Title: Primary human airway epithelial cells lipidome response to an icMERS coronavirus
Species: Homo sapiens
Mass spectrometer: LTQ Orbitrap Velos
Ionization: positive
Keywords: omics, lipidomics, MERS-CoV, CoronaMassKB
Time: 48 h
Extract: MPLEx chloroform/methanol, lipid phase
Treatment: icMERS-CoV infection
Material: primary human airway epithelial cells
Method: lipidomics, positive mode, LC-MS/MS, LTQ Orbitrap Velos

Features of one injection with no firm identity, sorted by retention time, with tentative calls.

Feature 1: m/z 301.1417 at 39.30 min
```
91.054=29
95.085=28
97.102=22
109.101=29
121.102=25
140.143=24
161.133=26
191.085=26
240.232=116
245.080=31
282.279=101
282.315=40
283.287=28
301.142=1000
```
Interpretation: Neutral losses: C4H8 to 245.080. Fragments with one fitting formula: 161.133 C12H17+, 140.143 C9H18N+, 121.102 C9H13+, 109.101 C8H13+, 97.102 C7H13+, 95.085 C7H11+, 91.054 C7H7+.

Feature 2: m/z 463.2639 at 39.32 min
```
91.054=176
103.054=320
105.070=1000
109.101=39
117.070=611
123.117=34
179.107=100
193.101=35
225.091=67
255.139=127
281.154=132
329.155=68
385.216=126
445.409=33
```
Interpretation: Neutral losses: C6H6 to 385.216. Fragments with one fitting formula: 117.070 C9H9+, 105.070 C8H9+, 103.054 C8H7+, 91.054 C7H7+. Ranked ion formulas (unconfirmed): C33H35O2+, score 0.34.

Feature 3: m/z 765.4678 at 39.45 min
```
95.086=42 = C7H11+
109.102=40 = C8H13+
120.966=649
184.074=96
195.003=129 = C3H9NaO6P+
309.243=1000 = C19H33O3+
331.224=353 = C19H32NaO3+
337.274=858 = C21H37O3+
359.256=196 = C21H36NaO3+
361.275=37
427.182=41
429.202=1000 = C19H35NaO7P+
457.233=605 = C21H39NaO7P+
765.460=126
```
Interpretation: Tentative composition C40H71NaO10P+.

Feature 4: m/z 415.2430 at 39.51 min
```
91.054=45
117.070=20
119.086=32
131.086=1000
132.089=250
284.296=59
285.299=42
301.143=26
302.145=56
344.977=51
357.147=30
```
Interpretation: Fragments with one fitting formula: 131.086 C10H11+. Ranked ion formulas (unconfirmed): C20H35N2O7+, score 0.10.

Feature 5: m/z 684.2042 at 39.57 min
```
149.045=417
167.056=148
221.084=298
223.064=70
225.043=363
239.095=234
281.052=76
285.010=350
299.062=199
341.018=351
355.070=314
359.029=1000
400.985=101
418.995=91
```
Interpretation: Likely siloxane background ion.

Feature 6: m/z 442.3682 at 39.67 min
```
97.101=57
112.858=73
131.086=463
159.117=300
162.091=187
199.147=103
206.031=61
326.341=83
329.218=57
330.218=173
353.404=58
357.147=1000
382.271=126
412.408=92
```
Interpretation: Fragments with one fitting formula: 159.117 C12H15+, 131.086 C10H11+, 97.101 C7H13+.

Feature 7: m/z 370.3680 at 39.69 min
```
95.086=90 = C7H11+
97.101=69 = C7H13+
102.092=80 = C5H12NO+
109.101=58 = C8H13+
110.096=36
111.117=44 = C8H15+
123.117=41 = C9H15+
310.347=46 = C21H44N+ loss of C2H4O2
314.342=423 = C20H44NO+ loss of C3H4O
324.326=116 = C21H42NO+ loss of C2H6O
325.330=359
328.357=67 = C21H46NO+ loss of C2H2O
340.357=46 = C22H46NO+ loss of CH2O
352.358=1000 = C23H46NO+ loss of H2O
```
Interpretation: Tentative composition C23H48NO2+. This scan alone may not settle the call.

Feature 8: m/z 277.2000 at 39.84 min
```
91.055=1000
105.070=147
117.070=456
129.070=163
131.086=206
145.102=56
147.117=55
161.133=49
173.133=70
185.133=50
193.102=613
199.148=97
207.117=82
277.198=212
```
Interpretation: Fragments with one fitting formula: 173.133 C13H17+, 147.117 C11H15+, 145.102 C11H13+, 131.086 C10H11+, 117.070 C9H9+, 105.070 C8H9+, 91.055 C7H7+.

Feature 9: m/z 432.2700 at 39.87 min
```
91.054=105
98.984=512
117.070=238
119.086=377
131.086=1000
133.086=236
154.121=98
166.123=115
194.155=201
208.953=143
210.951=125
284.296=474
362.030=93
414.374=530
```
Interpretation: Fragments with one fitting formula: 131.086 C10H11+, 119.086 C9H11+, 117.070 C9H9+, 91.054 C7H7+.

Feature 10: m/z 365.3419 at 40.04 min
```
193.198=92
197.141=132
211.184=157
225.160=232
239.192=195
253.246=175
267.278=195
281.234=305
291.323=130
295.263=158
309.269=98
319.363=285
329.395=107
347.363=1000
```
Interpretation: Composition C24H45O2+; not identified further. This scan alone may not settle the call. Some main peaks are unassigned, so the spectrum may be mixed.

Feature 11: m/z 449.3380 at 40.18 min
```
95.086=548 = C7H11+
97.102=328 = C7H13+
106.898=226
109.101=806 = C8H13+
113.059=214
117.069=299 = C9H9+
123.117=1000 = C9H15+
137.133=342 = C10H17+
151.151=241
182.854=234
243.268=225 = C16H35O+
283.264=383 = C18H35O2+
284.266=720
320.302=227
```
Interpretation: Tentative composition C26H45N2O4+. This scan alone may not settle the call.

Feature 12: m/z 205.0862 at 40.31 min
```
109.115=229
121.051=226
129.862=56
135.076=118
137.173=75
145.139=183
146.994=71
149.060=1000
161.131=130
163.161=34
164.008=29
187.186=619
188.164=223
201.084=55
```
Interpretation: Tentative composition C12H13O3+. Some main peaks are unassigned, so the spectrum may be mixed.

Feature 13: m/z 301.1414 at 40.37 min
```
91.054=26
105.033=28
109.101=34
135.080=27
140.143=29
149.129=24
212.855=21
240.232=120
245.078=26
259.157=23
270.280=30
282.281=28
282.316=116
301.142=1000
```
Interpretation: Tentative composition C16H22NaO4+. The call may need more than this one scan.

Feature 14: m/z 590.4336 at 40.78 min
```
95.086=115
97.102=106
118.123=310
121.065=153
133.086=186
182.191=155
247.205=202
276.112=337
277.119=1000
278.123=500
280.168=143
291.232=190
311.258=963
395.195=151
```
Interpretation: Fragments with one fitting formula: 133.086 C6H13O3+, 121.065 C8H9O+, 118.123 C6H16NO+, 97.102 C7H13+, 95.086 C7H11+.

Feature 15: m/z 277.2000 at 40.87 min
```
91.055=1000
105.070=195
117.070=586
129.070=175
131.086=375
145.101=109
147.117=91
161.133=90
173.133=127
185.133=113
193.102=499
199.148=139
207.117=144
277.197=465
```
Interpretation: Fragments with one fitting formula: 173.133 C13H17+, 161.133 C12H17+, 147.117 C11H15+, 145.101 C11H13+, 131.086 C10H11+, 117.070 C9H9+, 105.070 C8H9+, 91.055 C7H7+.

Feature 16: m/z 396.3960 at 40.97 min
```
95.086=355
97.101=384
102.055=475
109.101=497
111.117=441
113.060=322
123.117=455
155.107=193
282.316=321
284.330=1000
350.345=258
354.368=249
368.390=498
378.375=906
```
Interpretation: Fragments with one fitting formula: 155.107 C9H15O2+, 123.117 C9H15+, 113.060 C6H9O2+, 111.117 C8H15+, 109.101 C8H13+, 102.055 C4H8NO2+, 97.101 C7H13+, 95.086 C7H11+.

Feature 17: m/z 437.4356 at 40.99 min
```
95.086=442 = C7H11+
97.101=617 = C7H13+
109.101=1000 = C8H13+
111.117=596 = C8H15+
123.117=664 = C9H15+
125.133=189 = C9H17+
127.112=137 = C8H15O+
137.133=397 = C10H17+
149.133=142 = C11H17+
151.148=408 = C11H19+
165.164=141 = C12H21+
191.180=113 = C14H23+
339.138=70
353.154=133
```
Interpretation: Ion C29H57O2+, likely [M+H]+ of C29H56O2; structure open.

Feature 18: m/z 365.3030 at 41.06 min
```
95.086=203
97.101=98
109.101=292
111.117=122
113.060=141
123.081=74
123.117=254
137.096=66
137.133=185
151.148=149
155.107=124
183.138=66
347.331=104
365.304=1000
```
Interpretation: Fragments with one fitting formula: 151.148 C11H19+, 137.133 C10H17+, 123.117 C9H15+, 123.081 C8H11O+, 111.117 C8H15+, 109.101 C8H13+, 97.101 C7H13+, 95.086 C7H11+. Ranked ion formulas (unconfirmed): C21H42NaO3+, score 0.10. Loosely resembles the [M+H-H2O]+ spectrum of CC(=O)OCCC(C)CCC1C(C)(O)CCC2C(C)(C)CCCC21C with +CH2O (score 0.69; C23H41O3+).

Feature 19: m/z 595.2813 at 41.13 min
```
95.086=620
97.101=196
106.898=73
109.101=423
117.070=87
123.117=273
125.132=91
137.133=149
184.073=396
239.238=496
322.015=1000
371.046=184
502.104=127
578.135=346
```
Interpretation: Fragments with one fitting formula: 137.133 C10H17+, 125.132 C9H17+, 123.117 C9H15+, 117.070 C9H9+, 109.101 C8H13+, 97.101 C7H13+, 95.086 C7H11+. Ranked ion formulas (unconfirmed): C36H39N2O6+, score 0.09.

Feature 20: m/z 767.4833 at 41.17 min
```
95.086=26
120.966=663
195.003=94 = C3H9NaO6P+
309.242=25
311.258=1000 = C19H35O3+
333.241=130 = C19H34NaO3+
337.274=821 = C21H37O3+
339.288=24
359.256=230 = C21H36NaO3+
413.207=30
429.201=24
431.218=834 = C19H37NaO7P+
439.221=28
457.233=817 = C21H39NaO7P+
```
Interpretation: Ion C40H73NaO10P+, likely [M+Na]+ of C40H73O10P; structure open. Class: Glycerophospholipids.

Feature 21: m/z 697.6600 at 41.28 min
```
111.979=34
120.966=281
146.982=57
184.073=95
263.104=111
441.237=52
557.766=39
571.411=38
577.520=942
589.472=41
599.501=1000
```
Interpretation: Likely inorganic or metal-containing ion.

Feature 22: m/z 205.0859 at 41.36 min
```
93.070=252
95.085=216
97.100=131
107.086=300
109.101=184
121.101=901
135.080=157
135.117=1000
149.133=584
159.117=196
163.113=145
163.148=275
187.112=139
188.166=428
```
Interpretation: Composition C12H13O3+; not identified further.

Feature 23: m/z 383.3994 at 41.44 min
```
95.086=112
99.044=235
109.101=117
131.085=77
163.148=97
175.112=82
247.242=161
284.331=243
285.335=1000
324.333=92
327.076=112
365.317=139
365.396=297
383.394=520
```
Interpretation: Tentative composition C24H51N2O+.

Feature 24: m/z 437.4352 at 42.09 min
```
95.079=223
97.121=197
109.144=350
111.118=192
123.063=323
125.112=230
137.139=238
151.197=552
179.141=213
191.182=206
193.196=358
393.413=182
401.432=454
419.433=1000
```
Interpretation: Composition C29H57O2+; not identified further. This scan alone may not settle the call. Some main peaks are unassigned, so the spectrum may be mixed.

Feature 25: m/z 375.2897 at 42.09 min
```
91.054=17 = C7H7+
95.086=40 = C7H11+
97.101=16 = C7H13+
105.034=284 = C7H5O+
109.101=32 = C8H13+
120.081=16
123.117=30 = C9H15+
137.133=12 = C10H17+
225.068=12
283.228=14 = C17H31O3+ loss of C7H8
284.234=16
319.112=46
357.335=23
375.289=1000 = C24H39O3+ (precursor)
```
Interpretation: Tentative composition C24H39O3+.

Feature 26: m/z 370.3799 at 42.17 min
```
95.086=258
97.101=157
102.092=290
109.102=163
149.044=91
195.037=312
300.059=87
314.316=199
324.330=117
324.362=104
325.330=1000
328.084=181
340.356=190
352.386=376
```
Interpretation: Fragments with one fitting formula: 109.102 C8H13+, 102.092 C5H12NO+, 97.101 C7H13+, 95.086 C7H11+.

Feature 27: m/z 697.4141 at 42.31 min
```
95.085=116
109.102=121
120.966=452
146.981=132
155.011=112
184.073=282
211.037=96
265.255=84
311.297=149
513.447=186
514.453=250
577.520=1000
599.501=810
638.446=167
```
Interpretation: Fragments with one fitting formula: 109.102 C8H13+, 95.085 C7H11+.

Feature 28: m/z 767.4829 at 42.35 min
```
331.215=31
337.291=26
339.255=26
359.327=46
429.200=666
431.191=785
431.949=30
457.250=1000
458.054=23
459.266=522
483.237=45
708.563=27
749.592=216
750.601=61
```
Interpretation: Tentative composition C40H73NaO10P+. This scan alone may not settle the call.

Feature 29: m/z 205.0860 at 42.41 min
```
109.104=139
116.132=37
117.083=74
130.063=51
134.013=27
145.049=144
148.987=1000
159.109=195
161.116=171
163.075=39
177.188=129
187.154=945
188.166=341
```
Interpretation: Tentative composition C12H13O3+. This scan alone may not settle the call. Some main peaks are unassigned, so the spectrum may be mixed.
